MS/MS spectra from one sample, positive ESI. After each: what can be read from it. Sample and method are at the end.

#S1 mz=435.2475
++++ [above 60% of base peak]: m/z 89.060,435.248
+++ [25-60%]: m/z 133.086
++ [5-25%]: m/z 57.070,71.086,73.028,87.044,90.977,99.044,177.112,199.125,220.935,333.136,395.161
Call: By mass alone: 133.086 C6H13O3+, 99.044 C5H7O2+, 89.060 C4H9O2+, 87.044 C4H7O2+, 73.028 C3H5O2+, 71.086 C5H11+, 57.070 C4H9+. Possible markers: 133.086 (polyethylene glycol unit), 89.060 (polyethylene glycol unit). Elutes at 4.7 min.

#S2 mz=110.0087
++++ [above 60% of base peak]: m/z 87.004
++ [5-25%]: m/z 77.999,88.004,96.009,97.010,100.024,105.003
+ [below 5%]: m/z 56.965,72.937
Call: Probably not a sample metabolite as such: magnesium adduct ion, MgC3H4NO2+. Elutes at 4.7 min.

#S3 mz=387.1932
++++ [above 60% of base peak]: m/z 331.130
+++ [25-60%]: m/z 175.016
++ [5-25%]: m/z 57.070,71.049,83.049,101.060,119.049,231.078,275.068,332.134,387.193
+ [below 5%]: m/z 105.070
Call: Tentative formulas, best first: C19H32O6P+ (82% of fragment height). Losses from the precursor: C4H8 to 331.130. By mass alone: 101.060 C5H9O2+, 83.049 C5H7O+, 71.049 C4H7O+, 57.070 C4H9+. Elutes at 4.7 min.

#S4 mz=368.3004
++++ [above 60% of base peak]: m/z 89.060 [C4H9O2+]
+++ [25-60%]: m/z 133.086 [C6H13O3+],239.149 [C10H23O6+ (loss of C8H19N)]
++ [5-25%]: m/z 57.070 [C4H9+],71.086 [C5H11+],177.112 [C8H17O4+ (loss of C10H25NO2)],351.274 [C18H39O6+ (loss of NH3)]
+ [below 5%]: m/z 90.063,151.097 [C6H15O4+],240.152
Call: Likely 3,6,9,12,15-Pentaoxatricosan-1-ol, CCCCCCCCOCCOCCOCCOCCOCCO (C18H38O6, [M+NH4]+). Likely class: Organooxygen compounds. Elutes at 4.7 min.
Chance of each structure for C18H38O6 [M+NH4]+: 3,6,9,12,15-Pentaoxatricosan-1-ol, CCCCCCCCOCCOCCOCCOCCOCCO (71%) | none of these (29%)

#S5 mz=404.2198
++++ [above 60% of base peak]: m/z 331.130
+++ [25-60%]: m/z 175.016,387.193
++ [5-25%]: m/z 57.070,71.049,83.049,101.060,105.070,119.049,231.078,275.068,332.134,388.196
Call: Likely metal adduct ion. Elutes at 4.7 min.

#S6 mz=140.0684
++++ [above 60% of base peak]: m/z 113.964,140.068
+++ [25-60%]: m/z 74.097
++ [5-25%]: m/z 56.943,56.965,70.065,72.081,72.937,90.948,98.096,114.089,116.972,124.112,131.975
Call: By mass alone: 72.081 C4H10N+, 70.065 C4H8N+. Possible markers: 70.065 (proline immonium). Elutes at 4.7 min.

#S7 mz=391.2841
++++ [above 60% of base peak]: m/z 149.023 [C8H5O3+],309.258 [C23H33+ (loss of CH6O4)],376.259
+++ [25-60%]: m/z 145.101 [C11H13+],355.263 [C24H35O2+ (loss of 2 H2O)],373.273 [C24H37O3+ (loss of H2O)]
++ [5-25%]: m/z 57.070 [C4H9+],71.086 [C5H11+],149.133 [C11H17+],150.027,167.034 [C8H7O4+],310.261,337.253 [C24H33O+ (loss of 3 H2O)],356.267
Call: [M+H]+ of C24H38O4; best candidate, uncertain: 12-Ketolithocholic acid, CC(CCC(=O)O)C1CCC2C3CCC4CC(O)CCC4(C)C3CC(=O)C12C. Likely class: Steroids and steroid derivatives. Elutes at 4.7 min.
Chance of each structure for C24H38O4 [M+H]+: 12-Ketolithocholic acid, CC(CCC(=O)O)C1CCC2C3CCC4CC(O)CCC4(C)C3CC(=O)C12C (68%) | 7beta-Hydroxy-12-oxo-5beta-cholan-24-oic Acid, CC(CCC(=O)O)C1CCC2C3C(O)CC4CCCCC4(C)C3CC(=O)C12C (5%) | 3beta-Hydroxy-11-oxo-5beta-cholan-24-oic Acid, CC(CCC(=O)O)C1CCC2C3CCC4CC(O)CCC4(C)C3C(=O)CC12C (4%) | none of these (23%)

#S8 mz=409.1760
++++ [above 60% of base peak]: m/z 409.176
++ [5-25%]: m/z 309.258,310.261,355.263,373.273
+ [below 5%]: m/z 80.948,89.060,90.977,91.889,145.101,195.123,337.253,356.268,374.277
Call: By mass alone: 145.101 C11H13+, 89.060 C4H9O2+. Possible markers: 89.060 (polyethylene glycol unit). Elutes at 4.7 min.

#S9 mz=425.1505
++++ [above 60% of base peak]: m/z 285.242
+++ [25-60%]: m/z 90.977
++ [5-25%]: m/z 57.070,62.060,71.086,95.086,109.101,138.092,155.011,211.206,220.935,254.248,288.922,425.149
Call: By mass alone: 138.092 C8H12NO+, 109.101 C8H13+, 95.086 C7H11+, 71.086 C5H11+, 62.060 C2H8NO+, 57.070 C4H9+. Elutes at 4.7 min.

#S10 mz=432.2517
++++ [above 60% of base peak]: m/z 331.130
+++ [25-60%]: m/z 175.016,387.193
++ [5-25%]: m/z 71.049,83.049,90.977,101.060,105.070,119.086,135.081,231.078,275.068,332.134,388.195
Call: By mass alone: 135.081 C9H11O+, 119.086 C9H11+, 105.070 C8H9+, 101.060 C5H9O2+, 83.049 C5H7O+, 71.049 C4H7O+. Elutes at 4.8 min.

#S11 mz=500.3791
++++ [above 60% of base peak]: m/z 89.060 [C4H9O2+],133.086 [C6H13O3+]
+++ [25-60%]: m/z 71.086 [C5H11+]
++ [5-25%]: m/z 57.070 [C4H9+],69.070 [C5H9+],91.888,134.090,177.112 [C8H17O4+],371.228 [C16H35O9+ (loss of C8H19N)]
+ [below 5%]: m/z 113.133 [C8H17+],245.211 [C14H29O3+],483.353 [C24H51O9+ (loss of NH3)]
Call: [M+NH4]+ of C24H50O9; best candidate, uncertain: CCCCCCCCOCCOCCOCCOCCOCCOCCOCCOCCO. Likely class: Organooxygen compounds. Elutes at 4.8 min.
Chance of each structure for C24H50O9 [M+NH4]+: CCCCCCCCOCCOCCOCCOCCOCCOCCOCCOCCO (64%) | none of these (36%)

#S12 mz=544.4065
++++ [above 60% of base peak]: m/z 89.060 [C4H9O2+],133.086 [C6H13O3+]
+++ [25-60%]: m/z 71.086 [C5H11+]
++ [5-25%]: m/z 57.070 [C4H9+],87.044 [C4H7O2+],90.977,177.112 [C8H17O4+],221.138 [C10H21O5+],415.255
+ [below 5%]: m/z 73.065 [C4H9O+],90.063,305.997,309.926,432.753
Call: [M+NH4]+ of C26H54O10; best candidate, uncertain: CCCCCCCCOCCOCCOCCOCCOCCOCCOCCOCCOCCO. Likely class: Organooxygen compounds. Elutes at 4.8 min.
Chance of each structure for C26H54O10 [M+NH4]+: CCCCCCCCOCCOCCOCCOCCOCCOCCOCCOCCOCCO (56%) | CCCCC(CC)COCCOCCOCCOCCOCCOCCOCCOCCOCCO (7%) | none of these (37%)

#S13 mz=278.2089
++++ [above 60% of base peak]: m/z 278.209 [precursor]
+++ [25-60%]: m/z 80.948,81.070 [C6H9+ (loss of C9H20NNaO2)]
++ [5-25%]: m/z 64.978,67.055 [C5H7+],90.977,95.085 [C7H11+ (loss of C8H18NNaO2)],107.086 [C8H11+ (loss of C7H18NNaO2)],109.101 [C8H13+ (loss of C7H16NNaO2)],123.117 [C9H15+ (loss of C6H14NNaO2)],149.023,149.133 [C11H17+ (loss of C4H12NNaO2)],243.210,261.221
Call: The ion is C15H29NNaO2+. Another ion of the same compound would help confirm this. Elutes at 4.8 min.

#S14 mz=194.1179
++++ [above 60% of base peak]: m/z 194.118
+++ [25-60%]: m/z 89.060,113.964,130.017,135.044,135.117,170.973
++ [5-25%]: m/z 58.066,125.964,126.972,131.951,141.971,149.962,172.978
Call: The ion is C11H16NO2+. This scan alone may not settle the call. Elutes at 4.8 min.

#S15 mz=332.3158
++++ [above 60% of base peak]: m/z 122.081 [C4H12NO3+],332.316 [precursor]
+++ [25-60%]: m/z 128.954,279.232
++ [5-25%]: m/z 57.070 [C4H9+],58.066 [C3H8N+],71.086 [C5H11+],74.060 [C3H8NO+],81.070 [C6H9+],85.101 [C6H13+],95.086 [C7H11+],109.101 [C8H13+],135.117 [C10H15+ (loss of C9H27NO3)],242.212
Call: Best ion formula, uncertain: C19H42NO3+. This scan alone may not settle the call. Elutes at 4.8 min.
Chance of each structure for C19H38O3 [M+NH4]+: Methyl 12-hydroxyoctadecanoate, CCCCCCC(O)CCCCCCCCCCC(=O)OC (4%) | methyl 10-hydroxyoctadecanoate, CCCCCCCCC(O)CCCCCCCCC(=O)OC (4%) | methyl 13-hydroxyoctadecanoate, CCCCCC(O)CCCCCCCCCCCC(=O)OC (3%) | none of these (89%)

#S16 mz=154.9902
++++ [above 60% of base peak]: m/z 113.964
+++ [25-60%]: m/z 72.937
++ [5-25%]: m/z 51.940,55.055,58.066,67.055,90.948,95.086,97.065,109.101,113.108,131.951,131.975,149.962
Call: Probably not a sample metabolite as such: iron adduct ion, FeC4H7N2O+. Elutes at 4.8 min.

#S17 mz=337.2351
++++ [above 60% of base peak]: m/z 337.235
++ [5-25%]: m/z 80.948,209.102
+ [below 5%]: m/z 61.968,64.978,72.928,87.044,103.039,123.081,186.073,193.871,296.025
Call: Best ion formula, uncertain: C18H34NaO4+. This scan alone may not settle the call. Elutes at 4.8 min.

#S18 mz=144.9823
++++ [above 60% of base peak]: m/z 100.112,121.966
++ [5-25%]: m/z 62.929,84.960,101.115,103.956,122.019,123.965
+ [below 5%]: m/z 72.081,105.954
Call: Likely inorganic or metal-containing ion. Elutes at 4.8 min.

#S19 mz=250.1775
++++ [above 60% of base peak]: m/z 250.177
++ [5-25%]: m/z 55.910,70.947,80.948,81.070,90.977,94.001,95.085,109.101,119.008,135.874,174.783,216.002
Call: The ion is C13H25NNaO2+. Another ion of the same compound would help confirm this. Elutes at 4.8 min.

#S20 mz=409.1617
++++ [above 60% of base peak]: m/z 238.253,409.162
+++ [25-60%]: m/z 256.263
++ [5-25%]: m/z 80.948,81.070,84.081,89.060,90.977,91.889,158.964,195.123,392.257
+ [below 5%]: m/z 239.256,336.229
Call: Best ion formula, uncertain: C22H26NaO6+. This scan alone may not settle the call. Much of the strong signal is not assigned to this ion. Elutes at 4.8 min.

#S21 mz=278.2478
++++ [above 60% of base peak]: m/z 80.948,95.086 [C7H11+ (loss of C11H21NO)]
+++ [25-60%]: m/z 67.054 [C5H7+],81.070 [C6H9+ (loss of C12H23NO)],90.977,109.101 [C8H13+ (loss of C10H19NO)],149.023,261.221 [C18H29O+ (loss of NH3)]
++ [5-25%]: m/z 107.086 [C8H11+ (loss of C10H21NO)],121.101 [C9H13+ (loss of C9H19NO)],123.117 [C9H15+ (loss of C9H17NO)],135.117 [C10H15+ (loss of C8H17NO)],163.148 [C12H19+ (loss of C6H13NO)],243.211 [C18H27+ (loss of H2O + NH3)]
Call: Best ion formula, uncertain: C18H32NO+. Elutes at 4.9 min.

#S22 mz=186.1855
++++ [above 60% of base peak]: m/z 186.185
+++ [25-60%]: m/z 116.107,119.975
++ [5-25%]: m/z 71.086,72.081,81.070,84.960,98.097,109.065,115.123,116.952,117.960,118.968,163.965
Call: Ion C11H24NO+, likely [M+H]+ of C11H23NO; structure open. Elutes at 4.9 min.

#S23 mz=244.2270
++++ [above 60% of base peak]: m/z 191.180 [C14H23+ (loss of 2 H2O + NH3)],226.180
+++ [25-60%]: m/z 62.060,83.086 [C6H11+ (loss of C8H19NO2)],95.086 [C7H11+ (loss of C7H19NO2)],107.967,109.101 [C8H13+ (loss of C6H17NO2)],151.148 [C11H19+ (loss of C3H11NO2)],180.175 [C12H22N+ (loss of C2H8O2)],227.201 [C14H27O2+ (loss of NH3)]
++ [5-25%]: m/z 69.070 [C5H9+ (loss of C9H21NO2)],121.101 [C9H13+ (loss of C5H17NO2)],123.117 [C9H15+ (loss of C5H15NO2)],135.117
Call: The ion is C14H30NO2+. Elutes at 4.9 min.

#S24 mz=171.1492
++++ [above 60% of base peak]: m/z 100.112 [C6H14N+ (loss of C3H5NO)]
+++ [25-60%]: m/z 171.149 [precursor]
++ [5-25%]: m/z 72.045 [C3H6NO+ (loss of C6H13N)],72.081 [C4H10N+ (loss of C5H9NO)],88.953,89.071 [C3H9N2O+ (loss of C6H10)],111.081 [C7H11O+ (loss of C2H8N2)],122.019,128.144 [C8H18N+ (loss of HNCO)],130.967,132.004,142.147,148.977,150.014
Call: Ion C9H19N2O+, likely [M+H]+ of C9H18N2O; structure open. Elutes at 4.9 min.

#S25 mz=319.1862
++++ [above 60% of base peak]: m/z 84.044 [C4H6NO+],123.117 [C9H15+ (loss of C5H12N2O6)],125.096 [C8H13O+ (loss of C6H14N2O5)]
+++ [25-60%]: m/z 55.055 [C4H7+],56.050 [C3H6N+],83.049 [C5H7O+],86.060 [C4H8NO+],107.086 [C8H11+],122.109
++ [5-25%]: m/z 56.063,81.070 [C6H9+],83.086 [C6H11+],140.120,170.118 [C9H16NO2+ (loss of C5H11NO4)]
Call: Ion C14H27N2O6+, likely [M+NH4]+ of C14H23NO6; structure open. Likely class: Fatty Acyls. Another ion of the same compound would help confirm this. Elutes at 4.9 min.

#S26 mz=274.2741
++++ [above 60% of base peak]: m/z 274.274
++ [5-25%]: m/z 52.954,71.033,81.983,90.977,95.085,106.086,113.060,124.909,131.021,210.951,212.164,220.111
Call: The ion is C16H36NO2+. This scan alone may not settle the call. Elutes at 4.9 min.

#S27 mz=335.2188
++++ [above 60% of base peak]: m/z 335.219 [precursor]
++ [5-25%]: m/z 69.070 [C5H9+],81.070 [C6H9+],91.889,95.085 [C7H11+],97.065 [C6H9O+],101.060 [C5H9O2+],101.967,109.065 [C7H9O+],111.080 [C7H11O+],115.075 [C6H11O2+],157.906,185.131,198.220
Call: Ion C18H32NaO4+, likely [M+Na]+ of C18H32O4; structure open. This scan alone may not settle the call. Elutes at 4.9 min.

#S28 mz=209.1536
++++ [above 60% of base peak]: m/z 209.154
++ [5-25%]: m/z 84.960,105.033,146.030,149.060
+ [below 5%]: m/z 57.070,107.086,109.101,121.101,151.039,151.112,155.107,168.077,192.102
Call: By mass alone: 155.107 C9H15O2+, 151.112 C10H15O+, 121.101 C9H13+, 109.101 C8H13+, 107.086 C8H11+, 57.070 C4H9+. Elutes at 4.9 min.

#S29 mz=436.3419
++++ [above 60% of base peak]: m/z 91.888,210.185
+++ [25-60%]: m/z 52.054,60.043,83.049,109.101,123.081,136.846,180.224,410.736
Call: Ion C26H46NO4+, likely [M+H]+ of C26H45NO4; structure open. Much of the strong signal is not assigned to this ion. Elutes at 5.0 min.

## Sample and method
Organism or sample type: Homo sapiens
MS platform: Q Exactive
Study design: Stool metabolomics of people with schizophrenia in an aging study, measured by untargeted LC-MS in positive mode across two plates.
Sample: method: positive mode, Q Exactive; material: stool; clinical group: schizophrenia
Project: Schizophrenia and aging study
